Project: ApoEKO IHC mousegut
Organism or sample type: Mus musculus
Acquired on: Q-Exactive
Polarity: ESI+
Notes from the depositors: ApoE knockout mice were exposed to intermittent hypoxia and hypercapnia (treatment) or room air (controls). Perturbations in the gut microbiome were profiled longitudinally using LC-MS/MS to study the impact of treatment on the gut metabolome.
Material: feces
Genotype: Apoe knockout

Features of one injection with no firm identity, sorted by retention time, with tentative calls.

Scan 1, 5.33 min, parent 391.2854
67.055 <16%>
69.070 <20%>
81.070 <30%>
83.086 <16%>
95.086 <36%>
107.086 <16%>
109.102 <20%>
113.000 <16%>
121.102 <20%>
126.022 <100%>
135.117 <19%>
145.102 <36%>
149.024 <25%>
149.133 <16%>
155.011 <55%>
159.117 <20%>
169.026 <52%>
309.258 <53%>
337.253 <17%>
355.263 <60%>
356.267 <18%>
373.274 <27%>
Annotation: Ion formula probably C24H39O4+. (p = 0.88).
Peaks:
- 67.055: C5H7+
- 69.070: C5H9+
- 81.070: C6H9+
- 83.086: C6H11+
- 95.086: C7H11+
- 107.086: C8H11+
- 109.102: C8H13+
- 121.102: C9H13+
- 135.117: C10H15+
- 145.102: C11H13+
- 149.024: C8H5O3+
- 149.133: C11H17+
- 159.117: C12H15+
- 309.258: C23H33+ (CH6O4 lost)
- 337.253: C24H33O+ (3 H2O lost)
- 355.263: C24H35O2+ (2 H2O lost)
- 373.274: C24H37O3+ (H2O lost)

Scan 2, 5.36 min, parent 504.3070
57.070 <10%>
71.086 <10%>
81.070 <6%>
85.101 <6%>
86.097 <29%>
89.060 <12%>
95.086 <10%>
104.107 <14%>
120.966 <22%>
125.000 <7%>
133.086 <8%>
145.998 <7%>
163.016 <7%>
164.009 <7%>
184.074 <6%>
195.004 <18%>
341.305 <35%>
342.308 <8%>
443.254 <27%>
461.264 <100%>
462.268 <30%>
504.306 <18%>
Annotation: Tentatively the lipid LPE 18:0 (C23H48NO7P, [M+Na]+). (p = 0.61).
Peaks:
- 57.070: C4H9+
- 71.086: C5H11+
- 81.070: C6H9+
- 85.101: C6H13+
- 86.097: C5H12N+
- 89.060: C4H9O2+
- 95.086: C7H11+
- 104.107: C5H14NO+
- 133.086: C6H13O3+
- 145.998: C2H6NNaO3P+
- 164.009: C2H8NNaO4P+
- 195.004: C3H9NaO6P+
- 341.305: C21H41O3+ (C2H7NNaO4P lost)
- 443.254: C21H41NaO6P+ (C2H7NO lost)
- 461.264: C21H43NaO7P+ (C2H5N lost)
- 504.306: C23H48NNaO7P+ (precursor)

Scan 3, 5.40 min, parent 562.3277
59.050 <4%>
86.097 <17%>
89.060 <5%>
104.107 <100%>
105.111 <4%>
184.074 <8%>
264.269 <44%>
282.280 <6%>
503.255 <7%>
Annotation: Probably LPC 18:0, C26H54NO7P, as [M+K]+. (p = 0.72).
Peaks:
- 59.050: C3H7O+
- 86.097: C5H12N+
- 104.107: C5H14NO+
- 264.269: C18H34N+
- 282.280: C18H36NO+
- 503.255: C23H45KO7P+ (C3H9N lost)

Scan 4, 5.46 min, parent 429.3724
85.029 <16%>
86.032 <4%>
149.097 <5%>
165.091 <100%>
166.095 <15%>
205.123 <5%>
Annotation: C29H49O2+; most likely C29H48O2 as [M+H]+. No structure assigned. (p = 0.81).
Peaks:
- 85.029: C4H5O2+
- 149.097: C10H13O+
- 165.091: C10H13O2+
- 205.123: C13H17O2+
Chance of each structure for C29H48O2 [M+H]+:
- Cc1c(C)c2c(c(C)c1O)CCC(C)(C=CCC(C)CCCC(C)CCCC(C)C)O2 (0.19)
- Cc1c(C)c2c(c(C)c1O)CCC(C)(CCCC(C)CCCC(C)CCC1CC1C)O2 (0.05)
- C=C(C)C(CCC(C)CCCC(C)C)CCC1(C)CCc2c(C)c(O)c(C)c(C)c2O1 (0.04)
- CCCCCCCCCCCCCC=CCC1(C)CCc2c(C)c(O)c(C)c(C)c2O1 (0.03)
- other (0.69)

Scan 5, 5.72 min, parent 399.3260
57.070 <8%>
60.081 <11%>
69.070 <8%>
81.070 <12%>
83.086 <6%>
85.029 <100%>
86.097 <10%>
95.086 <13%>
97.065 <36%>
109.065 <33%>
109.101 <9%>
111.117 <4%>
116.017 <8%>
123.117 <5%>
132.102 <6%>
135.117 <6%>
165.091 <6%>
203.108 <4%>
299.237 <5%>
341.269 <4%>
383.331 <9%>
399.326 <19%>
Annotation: Small ions: 135.117 C10H15+, 132.102 C6H14NO2+, 123.117 C9H15+, 109.101 C8H13+, 109.065 C7H9O+, 97.065 C6H9O+, 95.086 C7H11+, 86.097 C5H12N+, 85.029 C4H5O2+, 83.086 C6H11+, 81.070 C6H9+, 69.070 C5H9+, 60.081 C3H10N+, 57.070 C4H9+. Possible markers: 85.029 (the acylcarnitine marker). No confident formula. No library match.

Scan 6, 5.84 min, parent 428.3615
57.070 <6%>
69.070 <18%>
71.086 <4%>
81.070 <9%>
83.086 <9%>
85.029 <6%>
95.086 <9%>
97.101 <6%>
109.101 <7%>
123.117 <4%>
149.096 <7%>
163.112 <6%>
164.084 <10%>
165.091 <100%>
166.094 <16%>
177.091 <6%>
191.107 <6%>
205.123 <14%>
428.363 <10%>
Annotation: Small ions: 163.112 C11H15O+, 149.096 C10H13O+, 109.101 C8H13+, 97.101 C7H13+, 95.086 C7H11+, 85.029 C4H5O2+, 83.086 C6H11+, 81.070 C6H9+, 69.070 C5H9+, 57.070 C4H9+. No confident formula. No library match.

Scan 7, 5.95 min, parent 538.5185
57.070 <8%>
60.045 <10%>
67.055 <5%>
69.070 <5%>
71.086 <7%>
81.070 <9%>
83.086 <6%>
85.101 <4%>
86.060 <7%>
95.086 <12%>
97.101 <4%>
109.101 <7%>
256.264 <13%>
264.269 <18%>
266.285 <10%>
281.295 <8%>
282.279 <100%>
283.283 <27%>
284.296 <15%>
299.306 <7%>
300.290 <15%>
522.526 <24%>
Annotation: Probably Cer 34:1;O2, C34H67NO3, as [M+H]+. This scan alone may not settle the call. (p = 0.74).
Peaks:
- 57.070: C4H9+
- 60.045: C2H6NO+
- 67.055: C5H7+
- 69.070: C5H9+
- 71.086: C5H11+
- 81.070: C6H9+
- 83.086: C6H11+
- 85.101: C6H13+
- 86.060: C4H8NO+
- 95.086: C7H11+
- 97.101: C7H13+
- 109.101: C8H13+
- 256.264: C16H34NO+
- 264.269: C18H34N+
- 266.285: C18H36N+
- 282.279: C18H36NO+
- 284.296: C18H38NO+
- 300.290: C18H38NO2+

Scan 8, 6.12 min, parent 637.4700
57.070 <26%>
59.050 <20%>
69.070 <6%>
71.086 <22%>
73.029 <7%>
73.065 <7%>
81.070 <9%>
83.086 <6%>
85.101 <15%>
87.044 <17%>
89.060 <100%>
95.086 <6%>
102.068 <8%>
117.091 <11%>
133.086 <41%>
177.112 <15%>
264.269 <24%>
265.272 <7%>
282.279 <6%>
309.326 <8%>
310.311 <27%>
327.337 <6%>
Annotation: Small ions: 133.086 C6H13O3+, 117.091 C6H13O2+, 95.086 C7H11+, 89.060 C4H9O2+, 87.044 C4H7O2+, 85.101 C6H13+, 83.086 C6H11+, 81.070 C6H9+, 73.065 C4H9O+, 73.029 C3H5O2+, 71.086 C5H11+, 69.070 C5H9+, 59.050 C3H7O+, 57.070 C4H9+. Possible markers: 133.086 (polyethylene glycol unit), 89.060 (polyethylene glycol unit). No confident formula. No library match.

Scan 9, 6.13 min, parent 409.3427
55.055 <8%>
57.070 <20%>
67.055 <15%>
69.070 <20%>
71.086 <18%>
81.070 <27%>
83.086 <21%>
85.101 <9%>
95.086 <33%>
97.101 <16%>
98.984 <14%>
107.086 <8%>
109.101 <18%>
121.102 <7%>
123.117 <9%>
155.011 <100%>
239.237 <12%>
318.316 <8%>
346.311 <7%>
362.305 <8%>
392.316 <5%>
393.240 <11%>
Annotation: Ion formula C24H45N2O3+; adduct and structure open. (p = 0.95).
Peaks:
- 55.055: C4H7+
- 57.070: C4H9+
- 67.055: C5H7+
- 69.070: C5H9+
- 71.086: C5H11+
- 81.070: C6H9+
- 83.086: C6H11+
- 85.101: C6H13+
- 95.086: C7H11+
- 97.101: C7H13+
- 107.086: C8H11+
- 109.101: C8H13+
- 121.102: C9H13+
- 123.117: C9H15+
- 239.237: C16H31O+ (C8H14N2O2 lost)
- 318.316: C22H40N+ (C2H5NO3 lost)
- 346.311: C23H40NO+ (CH5NO2 lost)
- 362.305: C23H40NO2+ (CH5NO lost)
- 392.316: C24H42NO3+ (NH3 lost)

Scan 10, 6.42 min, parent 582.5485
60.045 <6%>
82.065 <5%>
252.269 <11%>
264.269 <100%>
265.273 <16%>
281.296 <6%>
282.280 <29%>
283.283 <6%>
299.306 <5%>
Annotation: Probably Cer 36:1;O3, C36H71NO4, as [M+H]+. (p = 0.89).
Peaks:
- 60.045: C2H6NO+
- 82.065: C5H8N+
- 252.269: C17H34N+
- 264.269: C18H34N+
- 282.280: C18H36NO+

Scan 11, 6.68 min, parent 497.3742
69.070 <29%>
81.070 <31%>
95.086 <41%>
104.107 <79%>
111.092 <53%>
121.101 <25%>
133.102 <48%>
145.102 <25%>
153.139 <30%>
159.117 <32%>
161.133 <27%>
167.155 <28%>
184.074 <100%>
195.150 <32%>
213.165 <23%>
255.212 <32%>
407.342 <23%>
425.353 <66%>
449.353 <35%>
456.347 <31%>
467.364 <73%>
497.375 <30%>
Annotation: Mass differences fit CH2O to 467.364. Small ions: 167.155 C10H19N2+, 161.133 C12H17+, 159.117 C12H15+, 153.139 C9H17N2+, 145.102 C11H13+, 133.102 C10H13+, 121.101 C9H13+, 111.092 C6H11N2+, 104.107 C5H14NO+, 95.086 C7H11+, 81.070 C6H9+, 69.070 C5H9+. Possible markers: 104.107 (choline). No confident formula. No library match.

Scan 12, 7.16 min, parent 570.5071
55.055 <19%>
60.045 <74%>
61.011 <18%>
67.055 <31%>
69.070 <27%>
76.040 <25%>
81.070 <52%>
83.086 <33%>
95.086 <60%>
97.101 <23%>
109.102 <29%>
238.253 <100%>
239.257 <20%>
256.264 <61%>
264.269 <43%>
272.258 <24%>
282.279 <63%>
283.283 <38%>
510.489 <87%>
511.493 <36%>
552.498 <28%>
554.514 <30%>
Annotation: Ion formula probably C34H68NO5+. (p = 0.55).
Peaks:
- 55.055: C4H7+
- 60.045: C2H6NO+
- 67.055: C5H7+
- 69.070: C5H9+
- 76.040: C2H6NO2+
- 81.070: C6H9+
- 83.086: C6H11+
- 95.086: C7H11+
- 97.101: C7H13+
- 109.102: C8H13+
- 238.253: C16H32N+
- 256.264: C16H34NO+
- 264.269: C18H34N+
- 272.258: C16H34NO2+
- 282.279: C18H36NO+
- 510.489: C32H64NO3+ (C2H4O2 lost)
- 552.498: C34H66NO4+ (H2O lost)
Chance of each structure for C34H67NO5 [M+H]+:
- CCCCCCCCCCCCCCC(OC(C)=O)C(=O)NC(CO)C(O)CCCCCCCCCCCCC (in silico) (0.11)
- other (0.89)

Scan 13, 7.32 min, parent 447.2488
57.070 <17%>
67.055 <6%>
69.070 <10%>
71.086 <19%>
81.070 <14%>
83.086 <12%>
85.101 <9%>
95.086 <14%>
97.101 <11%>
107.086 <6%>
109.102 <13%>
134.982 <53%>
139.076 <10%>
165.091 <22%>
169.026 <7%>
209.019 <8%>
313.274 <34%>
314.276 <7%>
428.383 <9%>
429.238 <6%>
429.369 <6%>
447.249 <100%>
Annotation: Mass differences fit H2O to 429.238. Small ions: 139.076 C8H11O2+, 109.102 C8H13+, 107.086 C8H11+, 97.101 C7H13+, 95.086 C7H11+, 85.101 C6H13+, 83.086 C6H11+, 81.070 C6H9+, 71.086 C5H11+, 69.070 C5H9+, 67.055 C5H7+, 57.070 C4H9+. Formula candidates: C20H41NaO7P+ (score 0.38, explains 89%). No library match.

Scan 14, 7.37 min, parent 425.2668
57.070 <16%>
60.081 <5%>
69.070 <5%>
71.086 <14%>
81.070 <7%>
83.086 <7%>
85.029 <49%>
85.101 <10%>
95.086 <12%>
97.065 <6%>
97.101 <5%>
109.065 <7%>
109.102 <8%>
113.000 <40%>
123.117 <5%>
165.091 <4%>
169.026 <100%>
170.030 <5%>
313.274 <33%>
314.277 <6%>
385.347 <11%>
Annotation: Ion formula probably C20H42O7P+. (p = 0.67).
Peaks:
- 57.070: C4H9+
- 69.070: C5H9+
- 71.086: C5H11+
- 81.070: C6H9+
- 83.086: C6H11+
- 85.029: C4H5O2+
- 85.101: C6H13+
- 95.086: C7H11+
- 97.065: C6H9O+
- 97.101: C7H13+
- 109.065: C7H9O+
- 109.102: C8H13+
- 113.000: CH6O4P+
- 123.117: C9H15+
- 165.091: C10H13O2+
- 169.026: C4H10O5P+
- 313.274: C19H37O3+ (CH5O4P lost)
Chance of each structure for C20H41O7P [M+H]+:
- CCCCCCCCCCCCCCCC(=O)OCC(O)COP(=O)(O)OC (0.29)
- other (0.71)

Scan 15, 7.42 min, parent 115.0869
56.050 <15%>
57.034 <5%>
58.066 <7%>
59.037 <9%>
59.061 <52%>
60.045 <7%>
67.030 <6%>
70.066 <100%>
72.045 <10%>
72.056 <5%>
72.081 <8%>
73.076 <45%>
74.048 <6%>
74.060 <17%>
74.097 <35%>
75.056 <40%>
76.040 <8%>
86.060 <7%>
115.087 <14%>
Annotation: C5H11N2O+; most likely C5H10N2O as [M+H]+. No structure assigned. (p = 0.86).
Peaks:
- 56.050: C3H6N+ (C2H5NO lost)
- 57.034: C3H5O+ (C2H6N2 lost)
- 58.066: C3H8N+ (C2H3NO lost)
- 59.061: C2H7N2+ (C3H4O lost)
- 60.045: C2H6NO+ (C3H5N lost)
- 67.030: C3H3N2+ (C2H8O lost)
- 70.066: C4H8N+ (CH3NO lost)
- 72.045: C3H6NO+ (C2H5N lost)
- 72.081: C4H10N+ (HNCO lost)
- 73.076: C3H9N2+ (C2H2O lost)
- 74.060: C3H8NO+ (C2H3N lost)
- 75.056: C2H7N2O+ (C3H4 lost)
- 86.060: C4H8NO+ (CH3N lost)
- 115.087: C5H11N2O+ (precursor)

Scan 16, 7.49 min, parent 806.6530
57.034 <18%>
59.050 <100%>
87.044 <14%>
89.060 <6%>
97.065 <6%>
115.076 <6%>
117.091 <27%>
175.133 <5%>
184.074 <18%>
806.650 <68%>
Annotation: Probably HexCer 40:1;O2, C46H89NO8, as [M+Na]+. Another ion of the same compound would help confirm this. (p = 0.73).
Peaks:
- 57.034: C3H5O+
- 59.050: C3H7O+
- 87.044: C4H7O2+
- 97.065: C6H9O+
- 115.076: C6H11O2+
- 117.091: C6H13O2+
- 175.133: C9H19O3+
- 806.650: C46H89NNaO8+ (precursor)

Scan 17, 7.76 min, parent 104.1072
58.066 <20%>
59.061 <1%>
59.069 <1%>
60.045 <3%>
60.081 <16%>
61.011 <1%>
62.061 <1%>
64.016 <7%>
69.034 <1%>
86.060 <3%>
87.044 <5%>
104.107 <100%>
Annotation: Tentatively Choline, C[N+](C)(C)CCO or a related isomer (C5H14NO, [M]+). Class: Organonitrogen compounds. (p = 0.67).
Peaks:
- 58.066: C3H8N+ (C2H6O lost)
- 60.045: C2H6NO+ (C3H8 lost)
- 60.081: C3H10N+ (C2H4O lost)
- 62.061: C2H8NO+ (C3H6 lost)
- 104.107: C5H14NO+ (precursor)
Chance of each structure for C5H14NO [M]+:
- Choline, C[N+](C)(C)CCO (0.47)
- other (0.53)

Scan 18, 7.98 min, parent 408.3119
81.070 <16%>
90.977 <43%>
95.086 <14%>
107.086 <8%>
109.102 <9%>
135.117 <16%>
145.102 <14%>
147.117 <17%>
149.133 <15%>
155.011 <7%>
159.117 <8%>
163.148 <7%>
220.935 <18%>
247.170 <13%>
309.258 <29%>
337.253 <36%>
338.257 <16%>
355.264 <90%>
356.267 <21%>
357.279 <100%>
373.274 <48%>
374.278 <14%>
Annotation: Ion formula C24H42NO4+; adduct and structure open. (p = 1.00).
Peaks:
- 81.070: C6H9+
- 95.086: C7H11+
- 107.086: C8H11+
- 109.102: C8H13+
- 135.117: C10H15+
- 145.102: C11H13+
- 147.117: C11H15+
- 149.133: C11H17+
- 159.117: C12H15+
- 163.148: C12H19+
- 247.170: C16H23O2+ (C8H19NO2 lost)
- 309.258: C23H33+ (CH9NO4 lost)
- 337.253: C24H33O+ (H9NO3 lost)
- 355.264: C24H35O2+ (2 H2O + NH3 lost)
- 373.274: C24H37O3+ (H2O + NH3 lost)
